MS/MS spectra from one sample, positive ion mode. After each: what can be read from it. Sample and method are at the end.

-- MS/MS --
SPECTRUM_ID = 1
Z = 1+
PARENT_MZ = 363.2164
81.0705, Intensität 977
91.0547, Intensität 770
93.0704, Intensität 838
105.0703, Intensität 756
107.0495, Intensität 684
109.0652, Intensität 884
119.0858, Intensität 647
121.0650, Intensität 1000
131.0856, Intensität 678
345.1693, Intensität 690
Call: Likely formula C21H30O5 ([M+H]+, ion C21H31O5+). (p = 0.74). Eluted at 7.5 min.

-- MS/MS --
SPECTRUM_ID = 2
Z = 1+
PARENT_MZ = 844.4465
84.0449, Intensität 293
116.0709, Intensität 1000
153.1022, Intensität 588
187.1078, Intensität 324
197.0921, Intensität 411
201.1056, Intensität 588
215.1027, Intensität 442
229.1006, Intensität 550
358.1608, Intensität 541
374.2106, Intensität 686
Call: Fragments with one fitting formula: 153.1022 C8H13N2O+, 116.0709 C5H10NO2+, 84.0449 C4H6NO+. Possible markers: 84.0449 (glutamate or glutamine fragment). No formula scored well. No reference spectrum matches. Eluted at 7.1 min.

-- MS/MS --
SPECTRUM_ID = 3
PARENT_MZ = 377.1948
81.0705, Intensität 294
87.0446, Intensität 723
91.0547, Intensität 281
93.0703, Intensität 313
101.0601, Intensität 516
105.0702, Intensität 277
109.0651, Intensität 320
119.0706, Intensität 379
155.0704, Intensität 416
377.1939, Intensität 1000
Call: Fragments with one fitting formula: 155.0704 C8H11O3+, 119.0706 C5H11O3+, 109.0651 C7H9O+, 105.0702 C8H9+, 101.0601 C5H9O2+, 93.0703 C7H9+, 91.0547 C7H7+, 87.0446 C4H7O2+. Possible markers: 91.0547 (benzyl or tropylium). Candidate ion formulas, none certain: C21H29O6+, score 0.56. If right, neutral C21H28O6, [M+H]+. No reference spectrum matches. Eluted at 7.7 min.

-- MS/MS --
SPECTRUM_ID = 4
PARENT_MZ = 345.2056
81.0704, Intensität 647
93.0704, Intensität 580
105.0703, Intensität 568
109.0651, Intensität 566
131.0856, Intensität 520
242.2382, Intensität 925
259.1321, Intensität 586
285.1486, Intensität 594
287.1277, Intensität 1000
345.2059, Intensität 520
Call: Likely formula C21H28O4 ([M+H]+, ion C21H29O4+). (p = 0.78). Eluted at 8.5 min.

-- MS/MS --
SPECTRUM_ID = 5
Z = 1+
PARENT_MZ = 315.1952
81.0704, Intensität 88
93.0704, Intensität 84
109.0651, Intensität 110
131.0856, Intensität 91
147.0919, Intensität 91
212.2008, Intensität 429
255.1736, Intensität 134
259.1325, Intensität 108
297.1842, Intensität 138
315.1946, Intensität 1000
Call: Losses from the precursor: H2O to 297.1842, C4H8 to 259.1325, C2H4O2 to 255.1736. Ion formula C20H27O3+; adduct and structure open. (p = 1.00). Eluted at 7.2 min.

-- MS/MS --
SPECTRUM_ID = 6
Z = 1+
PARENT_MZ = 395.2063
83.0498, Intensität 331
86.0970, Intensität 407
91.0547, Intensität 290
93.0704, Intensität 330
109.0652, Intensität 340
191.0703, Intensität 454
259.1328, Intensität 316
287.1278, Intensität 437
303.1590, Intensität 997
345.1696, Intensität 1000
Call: Fragments with one fitting formula: 109.0652 C7H9O+, 93.0704 C7H9+, 91.0547 C7H7+, 86.0970 C5H12N+. Possible markers: 91.0547 (benzyl or tropylium), 86.0970 (leucine or isoleucine immonium). No formula scored well. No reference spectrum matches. Eluted at 6.9 min.

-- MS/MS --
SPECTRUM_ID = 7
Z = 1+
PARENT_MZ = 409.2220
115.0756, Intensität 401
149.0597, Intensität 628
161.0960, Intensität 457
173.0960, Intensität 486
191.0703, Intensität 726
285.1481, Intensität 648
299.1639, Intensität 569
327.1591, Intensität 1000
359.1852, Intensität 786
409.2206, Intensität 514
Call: Likely formula C22H32O7 ([M+H]+, ion C22H33O7+). (p = 0.89). Eluted at 8.0 min.

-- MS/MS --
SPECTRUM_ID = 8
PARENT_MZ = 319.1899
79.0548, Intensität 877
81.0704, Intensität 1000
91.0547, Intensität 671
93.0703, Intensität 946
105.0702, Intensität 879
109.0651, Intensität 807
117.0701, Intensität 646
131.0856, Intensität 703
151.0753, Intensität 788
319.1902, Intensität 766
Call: Tentatively the lipid FA 18:6;O2 methyl ester (C19H26O4, [M+H]+). (p = 0.51). Eluted at 8.4 min.

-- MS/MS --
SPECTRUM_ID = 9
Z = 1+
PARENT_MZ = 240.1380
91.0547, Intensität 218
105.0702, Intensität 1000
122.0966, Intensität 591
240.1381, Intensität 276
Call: Likely 2-phenyl-N-(2-phenylethyl)acetamide, O=C(Cc1ccccc1)NCCc1ccccc1 (C16H17NO, [M+H]+). Likely class: Benzene and substituted derivatives. (p = 0.72). Eluted at 8.3 min.
Possible structures for C16H17NO [M+H]+ (probability): 2-phenyl-N-(2-phenylethyl)acetamide, O=C(Cc1ccccc1)NCCc1ccccc1 72%; none of these 28%

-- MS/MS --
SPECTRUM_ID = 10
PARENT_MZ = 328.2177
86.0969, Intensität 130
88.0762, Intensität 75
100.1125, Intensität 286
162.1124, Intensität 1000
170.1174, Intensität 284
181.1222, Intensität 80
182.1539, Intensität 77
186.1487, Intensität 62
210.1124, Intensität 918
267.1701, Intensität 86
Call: Fragments with one fitting formula: 100.1125 C6H14N+, 88.0762 C4H10NO+, 86.0969 C5H12N+. No formula scored well. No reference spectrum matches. Eluted at 7.0 min.

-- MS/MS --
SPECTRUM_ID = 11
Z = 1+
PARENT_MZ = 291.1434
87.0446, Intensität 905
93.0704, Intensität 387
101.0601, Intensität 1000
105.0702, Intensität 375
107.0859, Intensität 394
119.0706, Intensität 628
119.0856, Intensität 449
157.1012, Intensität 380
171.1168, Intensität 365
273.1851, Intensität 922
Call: Ion formula probably C13H23O7+. (p = 0.77). Eluted at 7.4 min.

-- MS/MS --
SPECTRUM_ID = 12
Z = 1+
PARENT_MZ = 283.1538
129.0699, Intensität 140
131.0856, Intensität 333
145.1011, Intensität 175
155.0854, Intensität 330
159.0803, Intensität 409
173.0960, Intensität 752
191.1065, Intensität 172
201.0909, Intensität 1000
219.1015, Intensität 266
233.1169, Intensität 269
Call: Likely formula C15H22O5 ([M+H]+, ion C15H23O5+). (p = 0.89). Eluted at 8.5 min.

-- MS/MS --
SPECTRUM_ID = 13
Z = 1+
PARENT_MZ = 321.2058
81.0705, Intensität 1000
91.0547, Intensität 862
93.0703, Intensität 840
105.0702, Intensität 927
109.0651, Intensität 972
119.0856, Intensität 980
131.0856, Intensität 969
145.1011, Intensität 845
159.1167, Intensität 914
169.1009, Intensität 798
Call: Likely formula C19H28O4 ([M+H]+, ion C19H29O4+). (p = 0.84). Eluted at 7.6 min.

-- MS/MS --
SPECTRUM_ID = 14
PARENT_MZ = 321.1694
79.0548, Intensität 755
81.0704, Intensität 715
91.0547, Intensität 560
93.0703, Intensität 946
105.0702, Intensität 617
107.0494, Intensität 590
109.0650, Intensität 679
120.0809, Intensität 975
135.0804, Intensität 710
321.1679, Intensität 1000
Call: Fragments with one fitting formula: 135.0804 C9H11O+, 120.0809 C8H10N+, 109.0650 C7H9O+, 107.0494 C7H7O+, 105.0702 C8H9+, 93.0703 C7H9+, 81.0704 C6H9+, 79.0548 C6H7+. Possible markers: 120.0809 (phenylalanine immonium). No formula scored well. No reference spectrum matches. Eluted at 7.0 min.

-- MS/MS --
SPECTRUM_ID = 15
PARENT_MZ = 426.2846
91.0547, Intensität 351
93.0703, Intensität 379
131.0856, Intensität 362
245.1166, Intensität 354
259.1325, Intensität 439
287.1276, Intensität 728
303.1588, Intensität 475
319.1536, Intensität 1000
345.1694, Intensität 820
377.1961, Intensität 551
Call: Ion formula probably C23H40NO6+. (p = 0.65). Eluted at 8.4 min.
Possible structures for C23H36O6 [M+NH4]+ (probability): CCC=CCC=CCC(O)C1CC(O)C(C=CC(O)CC=CCCC(=O)OC)O1 10%; none of these 90%

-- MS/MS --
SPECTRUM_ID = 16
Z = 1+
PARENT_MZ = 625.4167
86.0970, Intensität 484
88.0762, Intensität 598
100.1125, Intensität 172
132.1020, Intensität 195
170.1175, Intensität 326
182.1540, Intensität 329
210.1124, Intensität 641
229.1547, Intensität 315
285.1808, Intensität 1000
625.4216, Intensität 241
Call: Likely formula C32H56N4O8 ([M+H]+, ion C32H57N4O8+). (p = 0.77). Eluted at 8.3 min.

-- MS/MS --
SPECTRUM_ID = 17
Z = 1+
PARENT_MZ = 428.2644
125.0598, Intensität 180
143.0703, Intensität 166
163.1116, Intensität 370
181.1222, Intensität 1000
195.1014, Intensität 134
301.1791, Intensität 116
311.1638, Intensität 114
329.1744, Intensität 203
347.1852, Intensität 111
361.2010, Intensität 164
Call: Likely formula C22H34O7 ([M+NH4]+, ion C22H38NO7+). (p = 0.85). Eluted at 8.2 min.

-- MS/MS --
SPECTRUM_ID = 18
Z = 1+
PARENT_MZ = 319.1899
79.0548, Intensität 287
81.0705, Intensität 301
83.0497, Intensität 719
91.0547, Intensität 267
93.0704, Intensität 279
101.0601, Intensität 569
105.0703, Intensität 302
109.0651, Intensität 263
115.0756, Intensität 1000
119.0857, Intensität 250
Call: Tentatively the lipid FA 18:6;O2 methyl ester (C19H26O4, [M+H]+). (p = 0.68). Eluted at 7.8 min.

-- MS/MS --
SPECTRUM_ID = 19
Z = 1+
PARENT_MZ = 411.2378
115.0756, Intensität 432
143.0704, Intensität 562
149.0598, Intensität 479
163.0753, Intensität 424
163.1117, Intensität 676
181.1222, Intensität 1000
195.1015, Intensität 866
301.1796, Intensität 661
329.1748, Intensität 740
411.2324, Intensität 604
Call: Fragments with one fitting formula: 163.1117 C11H15O+, 143.0704 C7H11O3+, 115.0756 C6H11O2+. Candidate ion formulas, none certain: C22H35O7+, score 0.76. If right, neutral C22H34O7, [M+H]+. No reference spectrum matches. Eluted at 7.0 min.

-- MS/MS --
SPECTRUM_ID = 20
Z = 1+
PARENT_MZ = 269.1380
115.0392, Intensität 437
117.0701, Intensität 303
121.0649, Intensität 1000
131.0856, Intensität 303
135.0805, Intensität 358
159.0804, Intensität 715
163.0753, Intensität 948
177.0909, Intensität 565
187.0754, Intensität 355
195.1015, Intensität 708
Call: Likely formula C14H20O5 ([M+H]+, ion C14H21O5+). (p = 0.89). Eluted at 8.0 min.

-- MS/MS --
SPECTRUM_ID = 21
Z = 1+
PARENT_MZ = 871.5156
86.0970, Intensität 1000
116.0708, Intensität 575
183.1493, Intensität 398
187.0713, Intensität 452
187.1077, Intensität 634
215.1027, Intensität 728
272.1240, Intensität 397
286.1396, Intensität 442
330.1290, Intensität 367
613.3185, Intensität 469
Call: Fragments with one fitting formula: 116.0708 C5H10NO2+, 86.0970 C5H12N+. Possible markers: 86.0970 (leucine or isoleucine immonium). No formula scored well. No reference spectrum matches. Eluted at 7.2 min.

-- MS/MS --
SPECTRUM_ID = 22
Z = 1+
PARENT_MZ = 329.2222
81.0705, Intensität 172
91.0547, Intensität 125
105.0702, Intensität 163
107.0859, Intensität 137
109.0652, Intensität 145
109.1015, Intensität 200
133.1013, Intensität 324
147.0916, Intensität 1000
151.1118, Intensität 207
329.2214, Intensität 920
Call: Fragments with one fitting formula: 151.1118 C10H15O+, 147.0916 C9H11N2+, 133.1013 C10H13+, 109.1015 C8H13+, 109.0652 C7H9O+, 107.0859 C8H11+, 105.0702 C8H9+, 91.0547 C7H7+. Candidate ion formulas, none certain: C20H29N2O2+, score 0.69. If right, neutral C20H28N2O2, [M+H]+. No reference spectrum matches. Eluted at 7.9 min.

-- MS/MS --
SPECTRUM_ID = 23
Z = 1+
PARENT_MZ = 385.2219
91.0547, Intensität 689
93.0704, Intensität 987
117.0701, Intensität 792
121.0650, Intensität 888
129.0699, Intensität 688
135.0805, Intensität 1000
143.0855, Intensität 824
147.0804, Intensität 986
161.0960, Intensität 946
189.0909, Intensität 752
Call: Fragments with one fitting formula: 143.0855 C11H11+, 135.0805 C9H11O+, 129.0699 C10H9+, 121.0650 C8H9O+, 117.0701 C9H9+, 93.0704 C7H9+, 91.0547 C7H7+. Possible markers: 91.0547 (benzyl or tropylium). No formula scored well. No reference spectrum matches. Eluted at 7.2 min.

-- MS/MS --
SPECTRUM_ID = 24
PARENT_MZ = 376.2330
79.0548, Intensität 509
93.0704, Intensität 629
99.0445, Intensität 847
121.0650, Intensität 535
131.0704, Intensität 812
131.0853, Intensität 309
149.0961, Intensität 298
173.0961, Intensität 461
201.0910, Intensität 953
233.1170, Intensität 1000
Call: Ion formula probably C18H34NO7+. Another ion of the same compound would help confirm this. (p = 0.83). Eluted at 7.9 min.

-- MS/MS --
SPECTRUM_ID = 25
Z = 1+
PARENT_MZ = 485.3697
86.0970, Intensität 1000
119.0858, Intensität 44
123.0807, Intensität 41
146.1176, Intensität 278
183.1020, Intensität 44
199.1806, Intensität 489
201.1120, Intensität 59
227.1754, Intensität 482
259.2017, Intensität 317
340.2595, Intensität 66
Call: [M+H]+ of C25H48N4O5; a weak lead is COC(=O)C(CC(C)C)NC(=O)C(CC(C)C)NC(=O)C(CC(C)C)NC(=O)C(N)CC(C)C or something close to it. Likely class: Polypeptides. (p = 0.50). Eluted at 7.3 min.
Possible structures for C25H48N4O5 [M+H]+ (probability): COC(=O)C(CC(C)C)NC(=O)C(CC(C)C)NC(=O)C(CC(C)C)NC(=O)C(N)CC(C)C 34%; none of these 66%

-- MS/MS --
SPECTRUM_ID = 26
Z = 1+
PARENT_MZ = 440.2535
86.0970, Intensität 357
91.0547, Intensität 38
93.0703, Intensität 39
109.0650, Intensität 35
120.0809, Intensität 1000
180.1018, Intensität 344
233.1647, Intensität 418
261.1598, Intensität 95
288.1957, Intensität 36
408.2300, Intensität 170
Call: [M+H]+ of C25H33N3O4; a weak lead is COC(=O)C(Cc1ccccc1)NC(=O)C(CC(C)C)NC(=O)C(N)Cc1ccccc1 or something close to it. (p = 0.52). Eluted at 6.9 min.
Possible structures for C25H33N3O4 [M+H]+ (probability): COC(=O)C(Cc1ccccc1)NC(=O)C(CC(C)C)NC(=O)C(N)Cc1ccccc1 24%; COC(=O)C(Cc1ccccc1)NC(=O)C(Cc1ccccc1)NC(=O)C(N)CC(C)C (in silico) 6%; none of these 70%

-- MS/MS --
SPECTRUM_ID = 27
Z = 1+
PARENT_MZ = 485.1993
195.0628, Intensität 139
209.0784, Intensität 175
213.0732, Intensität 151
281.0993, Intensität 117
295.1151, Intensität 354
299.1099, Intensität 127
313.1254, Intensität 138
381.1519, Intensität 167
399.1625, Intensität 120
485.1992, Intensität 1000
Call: No formula scored well. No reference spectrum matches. Eluted at 7.7 min.

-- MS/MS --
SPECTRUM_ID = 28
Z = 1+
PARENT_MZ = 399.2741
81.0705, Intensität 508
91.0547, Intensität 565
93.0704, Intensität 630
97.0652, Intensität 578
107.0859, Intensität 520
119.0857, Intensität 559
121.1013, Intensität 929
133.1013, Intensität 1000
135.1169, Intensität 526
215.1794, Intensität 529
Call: Fragments with one fitting formula: 135.1169 C10H15+, 133.1013 C10H13+, 121.1013 C9H13+, 119.0857 C9H11+, 107.0859 C8H11+, 97.0652 C6H9O+, 93.0704 C7H9+, 91.0547 C7H7+. Possible markers: 91.0547 (benzyl or tropylium). No formula scored well. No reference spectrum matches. Eluted at 6.9 min.

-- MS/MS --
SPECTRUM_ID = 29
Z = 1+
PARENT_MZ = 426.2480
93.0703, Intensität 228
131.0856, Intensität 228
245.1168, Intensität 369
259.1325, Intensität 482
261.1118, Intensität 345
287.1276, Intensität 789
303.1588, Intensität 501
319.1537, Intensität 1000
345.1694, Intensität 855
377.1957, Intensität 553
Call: Likely formula C22H32O7 ([M+NH4]+, ion C22H36NO7+). (p = 0.81). Eluted at 8.3 min.

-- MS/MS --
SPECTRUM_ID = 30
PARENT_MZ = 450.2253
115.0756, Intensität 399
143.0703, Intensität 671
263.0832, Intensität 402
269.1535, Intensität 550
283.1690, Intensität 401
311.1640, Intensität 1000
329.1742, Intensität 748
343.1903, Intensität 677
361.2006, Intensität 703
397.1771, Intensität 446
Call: Probably not a sample metabolite as such: calcium adduct ion, CaC18H38N2O8+. (p = 0.58). Eluted at 7.1 min.

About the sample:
Source given for the study: environmental samples
Instrument: Q Exactive
Method: IODA acquisition, positive mode
Material: seawater dissolved organic matter
Data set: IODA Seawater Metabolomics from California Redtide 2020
